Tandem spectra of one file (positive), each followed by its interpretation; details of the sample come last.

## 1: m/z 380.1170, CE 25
380.117 66 C18H22NO6S+ (precursor)
300.160 57 C18H22NO3+ loss of SO3
215.071 41 C13H11O3+ loss of C5H11NO3S
187.076 7 C12H11O2+ loss of C6H11NO4S
178.227 9
169.065 14 C12H9O+
164.107 11 C10H14NO+
112.076 100 C6H10NO+
86.097 11 C5H12N+
69.070 11 C5H9+
Call: Tentative composition C18H22NO6S+.
Possible structures for C18H21NO6S [M+H]+ (probability): O=C(C=CC=CC=Cc1ccc(OS(=O)(=O)O)c(O)c1)N1CCCCC1 (in silico) 5% | O=C(C=CC=CC=Cc1ccc(O)c(OS(=O)(=O)O)c1)N1CCCCC1 (in silico) 5% | not listed 90%

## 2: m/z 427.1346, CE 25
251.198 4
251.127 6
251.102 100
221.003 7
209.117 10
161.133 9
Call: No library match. Formula: undetermined. Precursor loses C6H8O6 to 251.102. Fragments with one fitting formula: 161.133 C12H17+.

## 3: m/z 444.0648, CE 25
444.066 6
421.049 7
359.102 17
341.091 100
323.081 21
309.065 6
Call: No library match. Formula: undetermined.

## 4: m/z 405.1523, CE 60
161.133 100 C12H17+
147.013 7
142.035 10
119.086 45 C9H11+
119.019 13
105.070 29 C8H9+
91.054 11 C7H7+
67.054 7 C5H7+
60.958 10
56.965 17
Call: Tentative composition C19H26NaO8+.

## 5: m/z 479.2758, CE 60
264.065 34
215.052 36
195.031 41
194.024 31
193.016 35
162.136 76
161.133 100 C12H17+
132.958 36
123.055 35 C6H7N2O+
119.086 31 C9H11+
Call: Ion C25H39N2O7+, likely [M]+ of C25H39N2O7; structure open. This scan alone may not settle the call.

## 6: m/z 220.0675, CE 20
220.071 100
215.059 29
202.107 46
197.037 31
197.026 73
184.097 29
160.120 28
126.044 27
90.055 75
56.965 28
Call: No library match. Formula: undetermined.

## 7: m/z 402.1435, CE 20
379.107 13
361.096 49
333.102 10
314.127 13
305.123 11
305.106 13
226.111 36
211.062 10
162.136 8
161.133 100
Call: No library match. Formula: undetermined. Precursor loses C6H8O6 to 226.111. Fragments with one fitting formula: 161.133 C12H17+.

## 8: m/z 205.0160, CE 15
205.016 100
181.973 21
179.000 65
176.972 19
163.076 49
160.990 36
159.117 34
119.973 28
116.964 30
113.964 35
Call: Reads as iron adduct ion (FeC6H13O4+).

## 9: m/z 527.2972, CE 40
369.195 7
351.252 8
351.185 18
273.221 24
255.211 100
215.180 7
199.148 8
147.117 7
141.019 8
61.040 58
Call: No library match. Formula: undetermined. Fragments with one fitting formula: 147.117 C11H15+, 141.019 C6H5O4+.

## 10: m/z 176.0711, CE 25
176.071 6 C10H10NO2+ (precursor)
152.939 10
130.066 100 C9H8N+ loss of CH2O2
Call: Ion C10H10NO2+, likely [M+H]+ of C10H9NO2; structure open.
Possible structures for C10H9NO2 [M+H]+ (probability): Indole-3-acetic acid, O=C(O)Cc1c[nH]c2ccccc12 28% | not listed 72%

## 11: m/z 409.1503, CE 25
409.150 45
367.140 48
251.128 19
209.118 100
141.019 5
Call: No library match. Formula candidates: C20H25O9+, score 0.82. The first would be C20H24O9 as [M+H]+. If C20H25O9+: main product ions: 367.140 C18H23O8+, 251.128 C14H19O4+, 209.118 C12H17O3+, 141.019 C6H5O4+. Precursor loses C2H2O to 367.140.

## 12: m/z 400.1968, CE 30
373.030 5
299.117 11
237.117 5
207.138 4 C13H19O2+ loss of C6H11NO6
162.136 5
161.133 100 C12H17+
141.018 10 C6H5O4+
85.028 5 C4H5O2+
Call: [M+NH4]+ of C19H26O8; a weak lead is CC(C)Cc1ccc(C(C)C(=O)OC2OC(C(=O)O)C(O)C(O)C2O)cc1 or something close to it. Likely class: Organooxygen compounds. This scan alone may not settle the call.
Possible structures for C19H26O8 [M+NH4]+ (probability): CC(C)Cc1ccc(C(C)C(=O)OC2OC(C(=O)O)C(O)C(O)C2O)cc1 69% | not listed 31%

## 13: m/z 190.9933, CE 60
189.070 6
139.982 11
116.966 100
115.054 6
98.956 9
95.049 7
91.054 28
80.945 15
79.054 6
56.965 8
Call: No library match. Formula: undetermined.

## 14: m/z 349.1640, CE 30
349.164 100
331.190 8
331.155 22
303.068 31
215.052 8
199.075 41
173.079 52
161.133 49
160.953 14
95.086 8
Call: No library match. Formula: undetermined. Fragments with one fitting formula: 161.133 C12H17+, 95.086 C7H11+.

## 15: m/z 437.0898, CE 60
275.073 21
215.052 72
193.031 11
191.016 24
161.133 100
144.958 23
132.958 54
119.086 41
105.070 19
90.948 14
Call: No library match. Formula: undetermined. Fragments with one fitting formula: 161.133 C12H17+, 119.086 C9H11+, 105.070 C8H9+.

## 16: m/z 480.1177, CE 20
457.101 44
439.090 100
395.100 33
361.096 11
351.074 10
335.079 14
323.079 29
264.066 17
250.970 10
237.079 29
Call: Reads as iron adduct ion (FeC17H30NO11+). This scan alone may not settle the call.

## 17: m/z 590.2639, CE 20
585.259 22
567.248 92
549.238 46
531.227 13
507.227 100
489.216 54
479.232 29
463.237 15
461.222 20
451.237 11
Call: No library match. Formula: undetermined. Precursor loses C5H7NO3 to 461.222.

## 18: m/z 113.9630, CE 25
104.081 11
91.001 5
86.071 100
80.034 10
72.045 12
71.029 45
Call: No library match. Formula: undetermined.

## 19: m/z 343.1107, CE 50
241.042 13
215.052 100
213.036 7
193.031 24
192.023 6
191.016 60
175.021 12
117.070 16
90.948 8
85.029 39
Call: Reads as iron adduct ion (FeC17H23N2O2+).

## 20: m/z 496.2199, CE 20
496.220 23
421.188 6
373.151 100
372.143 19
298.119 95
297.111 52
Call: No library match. Formula: undetermined.

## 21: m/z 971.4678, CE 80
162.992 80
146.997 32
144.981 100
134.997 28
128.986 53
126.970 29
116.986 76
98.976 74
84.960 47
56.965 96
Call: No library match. Formula: undetermined.

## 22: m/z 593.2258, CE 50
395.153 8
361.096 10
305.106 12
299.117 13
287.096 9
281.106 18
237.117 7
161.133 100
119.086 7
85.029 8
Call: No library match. Formula: undetermined. Fragments with one fitting formula: 161.133 C12H17+, 119.086 C9H11+, 85.029 C4H5O2+.

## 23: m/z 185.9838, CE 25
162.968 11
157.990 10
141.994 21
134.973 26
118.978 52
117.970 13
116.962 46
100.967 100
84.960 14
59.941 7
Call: Likely inorganic or metal-containing ion.

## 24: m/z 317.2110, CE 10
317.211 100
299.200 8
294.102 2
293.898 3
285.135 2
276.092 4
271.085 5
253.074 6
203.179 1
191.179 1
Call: Tentative composition C20H29O3+.

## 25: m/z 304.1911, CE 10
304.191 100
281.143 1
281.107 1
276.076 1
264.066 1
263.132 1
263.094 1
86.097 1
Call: Tentative composition C18H26NO3+.

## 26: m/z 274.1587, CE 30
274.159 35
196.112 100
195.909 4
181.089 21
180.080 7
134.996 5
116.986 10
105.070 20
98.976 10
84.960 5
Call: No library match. Formula candidates: C20H20N+, score 0.41. Precursor loses C6H6 to 196.112. Fragments with one fitting formula: 105.070 C8H9+.

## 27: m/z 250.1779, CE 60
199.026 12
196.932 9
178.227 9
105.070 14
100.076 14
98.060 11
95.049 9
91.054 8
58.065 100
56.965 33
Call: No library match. Formula: undetermined. Fragments with one fitting formula: 100.076 C5H10NO+, 98.060 C5H8NO+, 58.065 C3H8N+.

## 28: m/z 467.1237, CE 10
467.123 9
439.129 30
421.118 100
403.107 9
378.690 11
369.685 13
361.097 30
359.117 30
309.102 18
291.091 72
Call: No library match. Formula candidates: C19H23N4O8S+, score 0.53; C18H29O10P2+, score 0.32. The first would be C19H22N4O8S as [M+H]+. If C19H23N4O8S+: assigned ions: 439.129 C18H23N4O7S+, 421.118 C18H21N4O6S+, 403.107 C18H19N4O5S+, 309.102 C13H17N4O3S+. Precursor loses CO to 439.129, CH2O2 to 421.118, C6H8O6 to 291.091.

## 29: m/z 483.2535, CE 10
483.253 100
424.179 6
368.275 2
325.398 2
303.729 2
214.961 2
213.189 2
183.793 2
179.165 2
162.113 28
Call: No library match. Formula: undetermined. Precursor loses C3H9N to 424.179. Fragments with one fitting formula: 162.113 C7H16NO3+.

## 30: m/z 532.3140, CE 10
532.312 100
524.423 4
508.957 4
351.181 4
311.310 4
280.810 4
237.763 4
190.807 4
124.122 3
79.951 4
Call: Tentative composition C26H46NO10+. This scan alone may not settle the call.

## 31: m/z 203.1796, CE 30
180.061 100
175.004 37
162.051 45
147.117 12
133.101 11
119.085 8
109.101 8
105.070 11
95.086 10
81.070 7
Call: Tentative composition C15H23+. Some main peaks are unassigned, so the spectrum may be mixed.

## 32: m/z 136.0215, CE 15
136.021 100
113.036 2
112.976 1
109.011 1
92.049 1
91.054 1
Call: Tentative composition C7H6NS+. This spectrum alone may not be enough to confirm it.

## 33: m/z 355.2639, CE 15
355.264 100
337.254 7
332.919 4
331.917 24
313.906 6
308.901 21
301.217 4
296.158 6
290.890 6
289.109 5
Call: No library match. Formula: undetermined. Precursor loses H2O to 337.254.

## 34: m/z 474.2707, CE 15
474.273 12 C23H40NO9+ (precursor)
439.234 80 C23H35O8+ loss of H2O + NH3
433.168 20
393.228 16 C22H33O6+ loss of CH7NO3
263.201 100 C17H27O2+
245.190 13 C17H25O+
203.180 13 C15H23+
178.229 8
149.133 13 C11H17+
123.117 6 C9H15+
Call: Tentative composition C23H40NO9+.

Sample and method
Source given for the study: Homo sapiens
Title: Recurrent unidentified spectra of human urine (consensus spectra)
